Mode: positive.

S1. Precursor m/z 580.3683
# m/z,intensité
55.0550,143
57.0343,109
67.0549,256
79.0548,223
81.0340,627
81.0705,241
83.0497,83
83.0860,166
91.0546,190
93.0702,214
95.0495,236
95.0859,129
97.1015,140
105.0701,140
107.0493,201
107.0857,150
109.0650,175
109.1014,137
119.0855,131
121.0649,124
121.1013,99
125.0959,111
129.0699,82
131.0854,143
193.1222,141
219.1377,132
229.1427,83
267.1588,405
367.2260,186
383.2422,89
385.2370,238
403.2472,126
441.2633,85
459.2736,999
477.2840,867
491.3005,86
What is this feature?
Fragments with one fitting formula: 131.0854 C10H11+, 129.0699 C10H9+, 125.0959 C8H13O+, 121.1013 C9H13+, 121.0649 C8H9O+, 119.0855 C9H11+, 109.1014 C8H13+, 109.0650 C7H9O+, 107.0857 C8H11+, 107.0493 C7H7O+, 105.0701 C8H9+, 97.1015 C7H13+, 95.0859 C7H11+, 95.0495 C6H7O+, 93.0702 C7H9+, 91.0546 C7H7+, 83.0860 C6H11+, 83.0497 C5H7O+, 81.0705 C6H9+, 81.0340 C5H5O+, 79.0548 C6H7+. Often a marker: 91.0546 (benzyl or tropylium); isomers are possible. CE 27.5.

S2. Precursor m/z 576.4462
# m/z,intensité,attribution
55.0550,71,C4H7+
57.0343,164,C3H5O+
57.0706,294,C4H9+
67.0549,162,C5H7+
69.0706,79,C5H9+
71.0862,201,C5H11+
79.0548,91,C6H7+
81.0340,644,C5H5O+
81.0704,183,C6H9+
83.0861,186,C6H11+
85.1017,129,C6H13+
91.0546,100,C7H7+
93.0704,66,C7H9+
95.0495,187,C6H7O+
95.0859,187,C7H11+
97.1015,48,C7H13+
105.0701,88,C8H9+
107.0493,45,C7H7O+
109.1014,83,C8H13+
111.0808,49,C7H11O+
119.0856,86,C9H11+
121.1012,47,C9H13+
129.0696,67,C10H9+
131.0859,47,C10H11+
147.1164,62,C11H15+
157.1010,73,C12H13+
175.1115,72,C12H15O+
193.1220,203,C12H17O2+
267.1587,999,C15H23O4+
268.1626,40,
313.2731,913,C19H37O3+
314.2777,47,
505.3880,727,C31H53O5+ loss of H9NO3
506.3915,45,
Best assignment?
Tentative composition C31H62NO8+. CE 27.5.

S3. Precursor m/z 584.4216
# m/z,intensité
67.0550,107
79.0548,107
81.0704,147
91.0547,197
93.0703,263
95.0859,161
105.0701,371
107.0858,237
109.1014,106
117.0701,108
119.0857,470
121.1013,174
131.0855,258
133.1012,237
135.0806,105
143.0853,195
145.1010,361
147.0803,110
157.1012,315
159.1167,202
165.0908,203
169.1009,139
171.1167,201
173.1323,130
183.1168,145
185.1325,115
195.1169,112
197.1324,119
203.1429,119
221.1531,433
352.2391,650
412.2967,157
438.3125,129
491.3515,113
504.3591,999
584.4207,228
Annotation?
Fragments with one fitting formula: 173.1323 C13H17+, 171.1167 C13H15+, 169.1009 C13H13+, 159.1167 C12H15+, 157.1012 C12H13+, 147.0803 C10H11O+, 145.1010 C11H13+, 143.0853 C11H11+, 135.0806 C9H11O+, 133.1012 C10H13+, 131.0855 C10H11+, 121.1013 C9H13+, 119.0857 C9H11+, 117.0701 C9H9+, 109.1014 C8H13+, 107.0858 C8H11+, 105.0701 C8H9+, 95.0859 C7H11+, 93.0703 C7H9+, 91.0547 C7H7+, 81.0704 C6H9+, 79.0548 C6H7+. Often a marker: 91.0547 (benzyl or tropylium); isomers are possible. CE 27.5.

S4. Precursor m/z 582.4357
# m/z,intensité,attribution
55.0550,340,C4H7+
57.0342,187,C3H5O+
67.0549,668,C5H7+
69.0706,235,C5H9+
79.0549,355,C6H7+
81.0340,622,C5H5O+
81.0704,775,C6H9+
83.0497,150,C5H7O+
83.0861,346,C6H11+
85.0288,240,C4H5O2+
91.0547,414,C7H7+
93.0702,335,C7H9+
95.0497,253,C6H7O+
95.0859,499,C7H11+
97.1014,78,C7H13+
105.0700,297,C8H9+
107.0858,126,C8H11+
109.1015,169,C8H13+
111.0805,115,C7H11O+
119.0856,255,C9H11+
121.1011,155,C9H13+
123.1168,83,C9H15+
129.0695,94,C10H9+
131.0855,119,C10H11+
133.1008,172,C10H13+
147.1169,176,C11H15+
149.0961,85,C10H13O+
157.1010,182,C12H13+
175.1113,161,C12H15O+
193.1222,502,C12H17O2+
211.1326,768,C12H19O3+
267.1587,178,C15H23O4+
285.1693,860,C15H25O5+
337.2731,999,C21H37O3+
529.3877,120,C33H53O5+ loss of 2 H2O + NH3
547.3987,884,C33H55O6+ loss of H2O + NH3
What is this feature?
Tentative composition C33H60NO7+. CE 27.5.

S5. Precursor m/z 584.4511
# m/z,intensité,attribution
55.0550,274,C4H7+
57.0707,184,C4H9+
67.0550,749,C5H7+
69.0706,298,C5H9+
79.0548,358,C6H7+
81.0705,999,C6H9+
83.0861,298,C6H11+
89.0602,243,
91.0546,344,C7H7+
93.0704,537,C7H9+
95.0859,542,C7H11+
97.0653,151,C6H9O+
105.0703,261,C8H9+
107.0858,350,C8H11+
109.1014,285,C8H13+
119.0855,335,C9H11+
121.1011,312,C9H13+
123.1170,125,C9H15+
131.0852,143,C10H11+
133.0856,162,
133.1010,262,C10H13+
135.1168,203,C10H15+
145.1013,179,C11H13+
149.1329,134,C11H17+
157.1011,126,C12H13+
159.1168,222,C12H15+
221.1532,154,C14H21O2+
243.1586,250,C13H23O4+
267.1577,170,
269.1742,185,C15H25O4+
287.1850,436,C15H27O5+
311.2927,149,
337.2734,472,C21H37O3+
505.3879,813,C31H53O5+ loss of C2H9NO2
531.4005,160,
549.4125,377,
Best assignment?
C33H62NO7+; most likely C33H58O7 as [M+NH4]+. No structure assigned. Confidence 0.77. CE 27.5.

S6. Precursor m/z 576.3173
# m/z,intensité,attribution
133.0885,58,
148.1118,999,C10H14N+
247.1802,81,C15H23N2O+
275.1750,128,C16H23N2O2+
302.1496,52,C16H20N3O3+
What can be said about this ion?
Tentative composition C32H42N5O5+. Confidence 0.51. CE 27.5.

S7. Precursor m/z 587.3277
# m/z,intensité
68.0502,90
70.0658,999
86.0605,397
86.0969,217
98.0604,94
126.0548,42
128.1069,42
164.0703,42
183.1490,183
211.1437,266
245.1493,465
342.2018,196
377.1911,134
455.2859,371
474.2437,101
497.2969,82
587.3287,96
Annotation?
Mass differences fit C5H8O4 to 455.2859. Fragments with one fitting formula: 98.0604 C5H8NO+, 86.0969 C5H12N+, 86.0605 C4H8NO+. Often a marker: 86.0969 (leucine or isoleucine immonium); isomers are possible. CE 27.5.

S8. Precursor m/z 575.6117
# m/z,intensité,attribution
55.0550,251,C4H7+
57.0706,667,C4H9+
67.0549,608,C5H7+
68.0582,51,
69.0706,482,C5H9+
71.0498,137,C4H7O+
71.0862,499,C5H11+
79.0549,131,C6H7+
81.0704,999,C6H9+
82.0737,119,
83.0861,444,C6H11+
85.0652,64,C5H9O+
85.1017,322,C6H13+
87.0444,74,
91.0545,109,
93.0701,119,C7H9+
95.0859,726,C7H11+
97.1016,284,C7H13+
107.0858,72,C8H11+
109.1014,437,C8H13+
111.1169,205,C8H15+
123.1168,239,C9H15+
125.1327,93,C9H17+
133.1010,104,
137.1320,89,C10H17+
151.1483,55,C11H19+
165.1635,52,C12H21+
301.2003,92,
302.2036,98,
313.2731,110,
314.2763,129,
481.3879,76,
482.3914,766,
540.4330,408,
557.6006,119,
575.6089,60,precursor
Which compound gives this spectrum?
Tentative composition C40H79O+. Confidence 0.81. CE 27.5.

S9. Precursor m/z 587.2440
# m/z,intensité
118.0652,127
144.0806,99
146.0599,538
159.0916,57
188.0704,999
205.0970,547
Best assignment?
Ranked ion formulas (unconfirmed): C26H39N2O13+ (95% of fragment height). Fragments with one fitting formula: 159.0916 C10H11N2+, 146.0599 C9H8NO+, 144.0806 C10H10N+, 118.0652 C8H8N+. CE 27.5.

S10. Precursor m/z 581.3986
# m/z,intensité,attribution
55.0550,111,C4H7+
67.0550,220,C5H7+
69.0706,116,C5H9+
79.0549,149,C6H7+
81.0705,218,C6H9+
91.0546,253,C7H7+
93.0703,327,C7H9+
95.0860,212,C7H11+
105.0702,384,C8H9+
107.0858,259,C8H11+
109.1014,130,C8H13+
119.0857,344,C9H11+
121.1013,394,C9H13+
123.0806,151,C8H11O+
131.0855,182,C10H11+
133.1011,372,C10H13+
135.1168,119,C10H15+
143.0855,188,C11H11+
145.1010,301,C11H13+
147.0802,118,C10H11O+
149.0959,164,C10H13O+
151.0753,109,C9H11O2+
157.1010,267,C12H13+
159.1166,153,C12H15+
165.0908,163,C10H13O2+
167.1065,327,C10H15O2+
169.1008,135,C13H13+
171.1171,143,C13H15+
173.1322,173,C13H17+
183.1164,128,C14H15+
185.1323,102,C14H17+
209.1328,127,C16H17+
221.1541,394,C14H21O2+
233.1544,139,C15H21O2+
563.3889,195,C40H51O2+ loss of H2O
581.3989,999,precursor
Which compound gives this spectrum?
C40H53O3+; most likely C40H52O3 as [M+H]+. No structure assigned. Confidence 0.76. CE 27.5.

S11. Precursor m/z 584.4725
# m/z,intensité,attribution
57.0707,347,C4H9+
67.0549,41,C5H7+
69.0705,60,C5H9+
70.0657,44,
71.0862,323,C5H11+
73.0654,49,C4H9O+
81.0705,58,C6H9+
83.0861,49,C6H11+
85.1017,200,C6H13+
87.0447,68,C4H7O2+
89.0602,999,C4H9O2+
93.0704,60,C7H9+
95.0858,52,C7H11+
97.1015,54,C7H13+
105.0702,65,C8H9+
107.0858,46,C8H11+
117.0910,73,C6H13O2+
119.0857,80,C9H11+
130.0862,56,
133.0859,562,C6H13O3+
145.1011,53,C11H13+
177.1117,254,C8H17O4+
221.1376,55,
256.2635,42,C16H34NO+
285.2771,96,
300.2899,55,C18H38NO2+
311.2941,107,C20H39O2+
371.2278,159,C16H35O9+
567.4466,169,C30H63O9+ loss of NH3
Which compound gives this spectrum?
Tentatively CCCCCCCCCCCCCCOCCOCCOCCOCCOCCOCCOCCOCCO or a related isomer (C30H62O9, [M+NH4]+). Likely class: Organooxygen compounds. Confidence 0.57. CE 27.5.
Structure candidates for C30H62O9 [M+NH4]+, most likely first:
- CCCCCCCCCCCCCCOCCOCCOCCOCCOCCOCCOCCOCCO 0.57
- none of these 0.43

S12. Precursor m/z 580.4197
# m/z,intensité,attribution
55.0550,183,C4H7+
57.0343,90,C3H5O+
57.0706,45,C4H9+
67.0549,455,C5H7+
69.0706,226,C5H9+
79.0548,217,C6H7+
81.0704,483,C6H9+
83.0861,142,C6H11+
91.0547,148,C7H7+
93.0703,341,C7H9+
95.0499,53,C6H7O+
95.0859,524,C7H11+
97.0650,49,C6H9O+
97.1016,67,C7H13+
105.0701,104,C8H9+
107.0858,199,C8H11+
109.1012,117,C8H13+
117.0702,56,C9H9+
119.0857,116,C9H11+
121.1012,130,C9H13+
123.1169,51,C9H15+
133.1012,56,C10H13+
135.1167,267,C10H15+
145.1009,148,C11H13+
147.1163,62,C11H15+
163.1116,320,C11H15O+
181.1223,44,C11H17O2+
227.1274,439,C12H19O4+
283.1537,400,C15H23O5+
285.1684,49,
335.2579,67,C21H35O3+
337.2732,999,C21H37O3+
338.2774,46,
530.3914,111,
545.3832,631,C33H53O6+ loss of H2O + NH3
548.4028,86,
What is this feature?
Tentative composition C33H58NO7+. CE 27.5.

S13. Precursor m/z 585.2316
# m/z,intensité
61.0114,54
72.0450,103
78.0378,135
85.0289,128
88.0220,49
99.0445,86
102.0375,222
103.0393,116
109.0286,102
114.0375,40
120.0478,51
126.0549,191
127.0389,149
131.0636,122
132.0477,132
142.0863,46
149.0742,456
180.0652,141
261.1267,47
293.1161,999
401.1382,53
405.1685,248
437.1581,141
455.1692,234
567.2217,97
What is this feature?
Mass differences fit C6H12O6 to 405.1685. Fragments with one fitting formula: 127.0389 C6H7O3+, 126.0549 C6H8NO2+, 109.0286 C6H5O2+, 103.0393 C4H7O3+, 99.0445 C5H7O2+, 85.0289 C4H5O2+. CE 27.5.

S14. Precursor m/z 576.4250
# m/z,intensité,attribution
55.0550,179,C4H7+
57.0342,78,C3H5O+
57.0706,88,C4H9+
67.0550,571,C5H7+
69.0705,215,C5H9+
79.0548,535,C6H7+
81.0341,71,C5H5O+
81.0704,526,C6H9+
83.0500,61,C5H7O+
83.0860,95,C6H11+
91.0546,405,C7H7+
93.0703,550,C7H9+
95.0497,153,C6H7O+
95.0859,367,C7H11+
105.0703,241,C8H9+
107.0494,65,C7H7O+
107.0860,198,C8H11+
109.0651,65,C7H9O+
109.1016,142,C8H13+
119.0855,211,C9H11+
121.1014,164,C9H13+
129.0699,68,C10H9+
131.0856,69,C10H11+
133.1009,125,C10H13+
135.1169,84,C10H15+
143.0849,98,C11H11+
145.1018,89,C11H13+
147.1169,277,C11H15+
161.1321,91,C12H17+
171.1168,111,C13H15+
207.1381,196,C13H19O2+
281.1746,517,C16H25O4+
284.1562,62,
313.2725,65,
335.2575,475,C21H35O3+
541.3896,999,C34H53O5+ loss of H2O + NH3
Annotation?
C34H58NO6+; most likely C34H54O6 as [M+NH4]+. No structure assigned. Confidence 0.76. CE 27.5.

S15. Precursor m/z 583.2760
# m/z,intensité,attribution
69.0706,131,C5H9+
86.0969,999,C5H12N+
124.0394,363,C6H6NO2+
145.0647,66,C10H9O+
149.0596,50,C9H9O2+
154.1591,61,C10H20N+
160.0756,159,C10H10NO+
161.0595,42,C10H9O2+
162.0911,79,C10H12NO+
177.0547,47,C10H9O3+
178.0861,209,C10H12NO2+
188.0703,107,C11H10NO2+
191.0700,48,C11H11O3+
205.0971,63,C11H13N2O2+
206.0815,48,C11H12NO3+
208.0971,43,C11H14NO3+
234.0757,51,C12H12NO4+
273.1596,93,C16H21N2O2+
291.1697,130,
302.1381,80,
318.1812,74,C17H24N3O3+
319.1642,129,
347.1597,93,C18H23N2O5+
432.2488,99,C23H34N3O5+
460.2437,621,C24H34N3O6+
555.2788,46,
583.2759,889,precursor
Identity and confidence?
Tentative composition C30H39N4O8+. Confidence 0.61. CE 27.5.

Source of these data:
Source given for the study: Ziziphus jujuba
MS platform: Q Exactive
Study: Reference metabolome of Ziziphus jujuba, several tissues, redundant spectra removed
